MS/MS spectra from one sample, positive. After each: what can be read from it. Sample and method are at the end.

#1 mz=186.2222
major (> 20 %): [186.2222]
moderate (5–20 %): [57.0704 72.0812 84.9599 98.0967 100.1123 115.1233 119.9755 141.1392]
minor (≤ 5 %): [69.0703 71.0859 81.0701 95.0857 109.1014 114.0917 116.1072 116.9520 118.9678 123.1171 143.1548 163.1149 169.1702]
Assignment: Ion formula probably C12H28N+. Retention time: 3.7 min.

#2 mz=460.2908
major (> 20 %): [74.0969 93.0700 [C7H9+] 95.0857 [C7H11+] 97.0650 [C6H9O+] 99.0444 [C5H7O2+] 101.0599 [C5H9O2+] 109.0651 [C7H9O+] 111.0807 [C7H11O+] 113.0599 [C6H9O2+] 115.0758 [C6H11O2+] 123.0808 [C8H11O+] 137.0965 [C9H13O+] 139.0759 [C8H11O2+] 153.0914 [C9H13O2+] 169.0864 [C9H13O3+] 300.1817 [C15H26NO5+] 415.1441]
moderate (5–20 %): [69.0703 [C5H9+] 89.0599 [C4H9O2+] 121.1014 125.0964 [C8H13O+] 246.1707 [C12H24NO4+]]
Assignment: Ion formula probably C23H42NO8+. Retention time: 3.5 min.

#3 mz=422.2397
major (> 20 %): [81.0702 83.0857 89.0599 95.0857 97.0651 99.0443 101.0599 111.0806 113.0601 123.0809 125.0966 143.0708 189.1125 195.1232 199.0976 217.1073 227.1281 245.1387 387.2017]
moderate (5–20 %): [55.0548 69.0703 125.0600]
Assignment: Ranked ion formulas (unconfirmed): C19H36NO9+ (score 0.62, explains 100%). Under C19H36NO9+: fragment formulas: 387.2017 C19H31O8+, 245.1387 C12H21O5+, 227.1281 C12H19O4+, 217.1073 C10H17O5+, 199.0976 C10H15O4+, 195.1232 C8H19O5+, 189.1125 C9H17O4+, 143.0708 C7H11O3+, 125.0966 C8H13O+, 125.0600 C7H9O2+, 123.0809 C8H11O+, 113.0601 C6H9O2+, 111.0806 C7H11O+, 101.0599 C5H9O2+, 99.0443 C5H7O2+, 97.0651 C6H9O+, 95.0857 C7H11+, 89.0599 C4H9O2+, 83.0857 C6H11+, 81.0702 C6H9+, 69.0703 C5H9+, 55.0548 C4H7+. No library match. Retention time: 3.7 min.

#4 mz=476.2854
major (> 20 %): [74.0967 95.0858 [C7H11+] 97.0650 [C6H9O+] 99.0442 [C5H7O2+] 101.0598 [C5H9O2+] 109.0650 [C7H9O+] 111.0809 [C7H11O+] 113.0599 [C6H9O2+] 115.0757 [C6H11O2+] 119.0859 [C9H11+] 121.1015 123.0808 [C8H11O+] 137.0966 [C9H13O+] 153.0914 [C9H13O2+] 169.0863 [C9H13O3+]]
moderate (5–20 %): [107.0859 [C8H11+] 125.0600 [C7H9O2+] 125.0965 [C8H13O+] 135.0808 [C9H11O+] 139.0756 [C8H11O2+] 139.1122 [C9H15O+] 141.0913 [C8H13O2+]]
Assignment: Ion formula probably C23H42NO9+. Retention time: 3.6 min.

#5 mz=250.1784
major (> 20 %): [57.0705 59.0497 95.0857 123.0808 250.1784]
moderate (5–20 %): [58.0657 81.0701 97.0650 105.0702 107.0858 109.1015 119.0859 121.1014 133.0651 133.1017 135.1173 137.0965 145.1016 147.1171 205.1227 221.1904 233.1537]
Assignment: Fragments with one fitting formula: 147.1171 C11H15+, 109.1015 C8H13+, 97.0650 C6H9O+, 95.0857 C7H11+, 81.0701 C6H9+, 59.0497 C3H7O+, 58.0657 C3H8N+, 57.0705 C4H9+. No confident formula. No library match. Retention time: 3.6 min.

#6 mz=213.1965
major (> 20 %): [73.0400 [C2H5N2O+] 83.0858 [C6H11+] 95.0857 [C7H11+] 97.1014 [C7H13+] 213.1964 [precursor]]
moderate (5–20 %): [55.0548 [C4H7+] 57.0704 [C4H9+] 61.0401 67.0546 [C5H7+] 69.0703 [C5H9+] 71.0495 [C4H7O+] 81.0701 [C6H9+] 85.0650 [C5H9O+] 97.0650 [C6H9O+] 100.1123 [C6H14N+] 107.0858 [C8H11+] 109.1015 [C8H13+] 121.1015 126.1281 [C8H16N+ (C4H9NO lost)] 161.1328 170.1906 [C11H24N+ (HNCO lost)]]
minor (≤ 5 %): [93.0700 [C7H9+]]
Assignment: Ion C12H25N2O+, likely [M+H]+ of C12H24N2O; structure open. Retention time: 3.0 min.
Structure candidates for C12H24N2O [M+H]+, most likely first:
C=CCCCCCCCCCNC(N)=O (in silico) 20%
not listed 80%

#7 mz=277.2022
major (> 20 %): [171.1382 [C10H19O2+]]
moderate (5–20 %): [57.0704 [C4H9+] 109.1014 [C8H13+] 123.0807 [C8H11O+] 157.0498 172.1416 260.2376]
minor (≤ 5 %): [55.0548 67.0546 69.0703 [C5H9+] 80.9481 81.0701 83.0857 [C6H11+] 85.0649 89.0599 95.0857 [C7H11+] 99.0806 107.0857 119.0859 123.1171 125.0965 213.1964]
Assignment: Tentatively 2-[2-(2-hydroxyethoxy)ethoxy]ethyl octanoate, CCCCCCCC(=O)OCCOCCOCCO (C14H28O5, [M+H]+). Retention time: 3.7 min.
Structure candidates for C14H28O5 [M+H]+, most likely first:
2-[2-(2-hydroxyethoxy)ethoxy]ethyl octanoate, CCCCCCCC(=O)OCCOCCOCCO 59%
not listed 41%

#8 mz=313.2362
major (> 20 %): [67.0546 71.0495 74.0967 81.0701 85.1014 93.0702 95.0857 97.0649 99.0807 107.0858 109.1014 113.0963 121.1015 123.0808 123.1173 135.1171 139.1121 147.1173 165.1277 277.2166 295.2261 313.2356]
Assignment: Mass differences fit H2O to 295.2261. Fragments with one fitting formula: 165.1277 C11H17O+, 139.1121 C9H15O+, 135.1171 C10H15+, 123.0808 C8H11O+, 113.0963 C7H13O+, 109.1014 C8H13+, 107.0858 C8H11+, 99.0807 C6H11O+, 97.0649 C6H9O+, 95.0857 C7H11+, 93.0702 C7H9+, 85.1014 C6H13+, 81.0701 C6H9+, 74.0967 C4H12N+, 71.0495 C4H7O+, 67.0546 C5H7+. No confident formula. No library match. Retention time: 3.7 min.

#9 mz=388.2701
major (> 20 %): [74.0968 81.0702 [C6H9+] 93.0701 [C7H9+] 95.0857 [C7H11+] 97.0650 [C6H9O+] 99.0443 [C5H7O2+] 101.0600 [C5H9O2+] 109.0651 [C7H9O+] 111.0806 [C7H11O+] 113.0600 [C6H9O2+] 115.0757 [C6H11O2+] 119.0859 [C9H11+] 121.1016 123.0809 [C8H11O+] 125.0966 [C8H13O+] 137.0965 [C9H13O+] 139.0759 [C8H11O2+] 153.0914 [C9H13O2+] 169.0864 [C9H13O3+] 291.1959 [C18H27O3+ (C2H11NO3 lost)] 325.2019 [C18H29O5+ (C2H9NO lost)] 327.2172 [C18H31O5+ (C2H7NO lost)]]
Assignment: Ion formula probably C20H38NO6+. A better scan would help confirm this. Retention time: 3.4 min.

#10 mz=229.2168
major (> 20 %): [55.0548 [C4H7+] 67.0546 [C5H7+] 69.0703 [C5H9+] 73.0400 81.0702 [C6H9+] 83.0858 [C6H11+] 95.0857 [C7H11+] 97.1014 [C7H13+] 109.1015 [C8H13+] 121.1015 123.1172 149.1329 [C11H17+ (C3H12O2 lost)] 175.1485 195.1387 212.0660 213.1966]
moderate (5–20 %): [71.0495 [C4H7O+] 85.0651 [C5H9O+] 137.0965 147.1172 177.1280 210.2222]
Assignment: Ion formula probably C14H29O2+. Retention time: 3.6 min.

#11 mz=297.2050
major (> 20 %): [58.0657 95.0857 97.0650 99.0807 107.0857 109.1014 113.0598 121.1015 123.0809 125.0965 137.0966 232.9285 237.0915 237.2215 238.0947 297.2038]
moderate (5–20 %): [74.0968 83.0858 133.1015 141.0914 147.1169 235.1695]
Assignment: Fragments with one fitting formula: 147.1169 C11H15+, 141.0914 C8H13O2+, 137.0966 C9H13O+, 133.1015 C10H13+, 125.0965 C8H13O+, 123.0809 C8H11O+, 113.0598 C6H9O2+, 109.1014 C8H13+, 107.0857 C8H11+, 99.0807 C6H11O+, 97.0650 C6H9O+, 95.0857 C7H11+, 83.0858 C6H11+, 74.0968 C4H12N+, 58.0657 C3H8N+. No confident formula. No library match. Retention time: 3.3 min.

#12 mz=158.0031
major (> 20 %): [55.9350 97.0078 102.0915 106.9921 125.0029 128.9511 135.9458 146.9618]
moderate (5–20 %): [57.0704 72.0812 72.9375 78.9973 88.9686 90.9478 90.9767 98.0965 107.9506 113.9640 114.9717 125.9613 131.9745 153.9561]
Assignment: No confident formula. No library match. Retention time: 2.2 min.

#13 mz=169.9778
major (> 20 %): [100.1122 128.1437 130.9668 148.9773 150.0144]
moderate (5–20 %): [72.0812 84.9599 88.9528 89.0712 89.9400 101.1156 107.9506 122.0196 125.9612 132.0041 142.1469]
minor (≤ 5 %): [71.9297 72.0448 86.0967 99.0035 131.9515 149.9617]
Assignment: Likely iron adduct ion: FeC4H6N2O2+. Retention time: 0.2 min.

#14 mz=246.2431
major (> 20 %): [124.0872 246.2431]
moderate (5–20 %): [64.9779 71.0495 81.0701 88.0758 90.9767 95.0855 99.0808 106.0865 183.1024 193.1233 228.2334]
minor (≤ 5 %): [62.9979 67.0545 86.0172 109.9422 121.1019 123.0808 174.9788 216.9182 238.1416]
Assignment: Ion formula probably C14H32NO2+. Retention time: 2.3 min.

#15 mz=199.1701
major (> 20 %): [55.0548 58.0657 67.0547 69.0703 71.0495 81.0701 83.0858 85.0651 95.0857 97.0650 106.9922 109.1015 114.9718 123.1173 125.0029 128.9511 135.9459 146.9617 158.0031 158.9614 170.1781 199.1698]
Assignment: Fragments with one fitting formula: 109.1015 C8H13+, 97.0650 C6H9O+, 95.0857 C7H11+, 85.0651 C5H9O+, 83.0858 C6H11+, 81.0701 C6H9+, 71.0495 C4H7O+, 69.0703 C5H9+, 67.0547 C5H7+, 55.0548 C4H7+. No confident formula. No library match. Retention time: 2.7 min.

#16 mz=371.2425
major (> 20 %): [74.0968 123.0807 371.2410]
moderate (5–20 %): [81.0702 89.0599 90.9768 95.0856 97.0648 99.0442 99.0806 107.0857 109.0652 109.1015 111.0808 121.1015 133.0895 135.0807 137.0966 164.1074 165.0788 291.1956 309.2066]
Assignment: Fragments with one fitting formula: 164.1074 C10H14NO+, 137.0966 C9H13O+, 135.0807 C9H11O+, 123.0807 C8H11O+, 111.0808 C7H11O+, 109.1015 C8H13+, 109.0652 C7H9O+, 107.0857 C8H11+, 99.0806 C6H11O+, 99.0442 C5H7O2+, 97.0648 C6H9O+, 95.0856 C7H11+, 89.0599 C4H9O2+, 81.0702 C6H9+, 74.0968 C4H12N+. Often a marker: 89.0599 (polyethylene glycol unit); isomers are possible. No confident formula. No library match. Retention time: 3.7 min.

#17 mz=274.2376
major (> 20 %): [81.0702 [C6H9+] 83.0858 [C6H11+] 95.0857 [C7H11+] 99.0806 [C6H11O+] 121.1016 123.1173 149.1328 [C11H17+] 212.1650 [C12H22NO2+ (C3H10O lost)] 274.2379 [precursor]]
moderate (5–20 %): [55.0548 [C4H7+] 67.0547 [C5H7+] 69.0704 [C5H9+] 71.0496 [C4H7O+] 85.0650 [C5H9O+] 93.0701 [C7H9+] 107.0858 [C8H11+] 109.1015 [C8H13+] 125.0966 [C8H13O+] 175.1490 [C13H19+ (C2H13NO3 lost)] 213.1968 229.0693 239.1648]
Assignment: Ion formula probably C15H32NO3+. Retention time: 3.5 min.

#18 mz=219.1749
major (> 20 %): [57.0704 [C4H9+] 83.0858 [C6H11+] 90.9768 219.1748 [precursor]]
moderate (5–20 %): [55.0548 [C4H7+] 69.0703 [C5H9+] 97.1013 [C7H13+] 123.0807 [C8H11O+ (C7H12 lost)] 159.1171 [C12H15+ (C3H8O lost)] 161.1327 [C12H17+ (C3H6O lost)] 163.1121 [C11H15O+ (C4H8 lost)]]
minor (≤ 5 %): [58.0657 73.0652 [C4H9O+] 81.0702 [C6H9+] 82.9452 119.0860 [C9H11+] 121.1016 127.1121 [C8H15O+ (C7H8 lost)] 135.0811 [C9H11O+ (C6H12 lost)] 145.1013 [C11H13+ (C4H10O lost)] 177.1281 [C12H17O+ (C3H6 lost)] 203.1438 [C14H19O+ (CH4 lost)]]
Assignment: Ion formula C15H23O+; adduct and structure open. Retention time: 3.5 min.

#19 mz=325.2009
major (> 20 %): [74.0969 89.0598 95.0857 [C7H11+] 97.0650 [C6H9O+] 99.0807 [C6H11O+] 107.0858 [C8H11+] 109.0650 [C7H9O+] 109.1016 [C8H13+] 111.0445 [C6H7O2+] 111.0808 [C7H11O+] 121.1015 123.0421 123.0808 [C8H11O+] 135.0810 [C9H11O+] 135.1173 [C10H15+] 139.1122 [C9H15O+] 169.0862 [C9H13O3+] 206.1546 273.1856 278.2118 291.1958 325.1997 [precursor]]
Assignment: Ion formula probably C18H29O5+. Retention time: 3.6 min.

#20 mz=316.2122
major (> 20 %): [58.0657 [C3H8N+] 59.0735 72.0812 [C4H10N+] 74.0968 [C4H12N+] 86.0966 [C5H12N+] 95.0856 [C7H11+] 97.0651 [C6H9O+] 99.0442 [C5H7O2+] 126.1281 [C8H16N+]]
moderate (5–20 %): [95.0493 [C6H7O+] 111.0806 [C7H11O+] 113.0600 [C6H9O2+] 115.0756 [C6H11O2+] 117.0701 [C9H9+] 121.0651 [C8H9O+] 121.1014 123.0809 [C8H11O+] 127.1315 137.0965 [C9H13O+] 142.1233 [C8H16NO+] 143.1546 176.1437]
Assignment: Ion formula probably C16H30NO5+. Retention time: 2.9 min.
Structure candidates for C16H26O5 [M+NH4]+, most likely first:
Artemether, COC1OC2OC3(C)CCC4C(C)CCC(C1C)C24OO3 20%
not listed 80%

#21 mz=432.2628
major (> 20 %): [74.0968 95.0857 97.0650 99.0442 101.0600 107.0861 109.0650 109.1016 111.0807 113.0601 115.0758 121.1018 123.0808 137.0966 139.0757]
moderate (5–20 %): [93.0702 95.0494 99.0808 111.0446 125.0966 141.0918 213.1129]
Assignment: Fragments with one fitting formula: 141.0918 C8H13O2+, 139.0757 C8H11O2+, 137.0966 C9H13O+, 125.0966 C8H13O+, 123.0808 C8H11O+, 115.0758 C6H11O2+, 113.0601 C6H9O2+, 111.0807 C7H11O+, 111.0446 C6H7O2+, 109.1016 C8H13+, 109.0650 C7H9O+, 107.0861 C8H11+, 101.0600 C5H9O2+, 99.0808 C6H11O+, 99.0442 C5H7O2+, 97.0650 C6H9O+, 95.0857 C7H11+, 95.0494 C6H7O+, 93.0702 C7H9+, 74.0968 C4H12N+. No confident formula. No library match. Retention time: 3.6 min.

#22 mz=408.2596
major (> 20 %): [55.0548 [C4H7+] 57.0341 [C3H5O+] 58.0657 [C3H8N+] 59.0497 [C3H7O+] 89.0599 [C4H9O2+] 95.0857 [C7H11+] 97.0650 [C6H9O+] 99.0443 [C5H7O2+] 101.0600 [C5H9O2+] 109.0651 [C7H9O+] 111.0807 [C7H11O+] 113.0599 [C6H9O2+] 115.0756 [C6H11O2+] 121.1016 123.0808 [C8H11O+] 133.0864 [C6H13O3+] 195.1234 [C8H19O5+] 197.1545 [C12H21O2+]]
moderate (5–20 %): [90.9767 109.1014 [C8H13+] 111.0444 [C6H7O2+] 131.0708 [C6H11O3+]]
Assignment: Ion formula probably C19H38NO8+. Retention time: 3.6 min.

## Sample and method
MS platform: Q Exactive
Run type: blank
Dataset: U19 T1000 Serum Untargeted Metabolomics
Tags: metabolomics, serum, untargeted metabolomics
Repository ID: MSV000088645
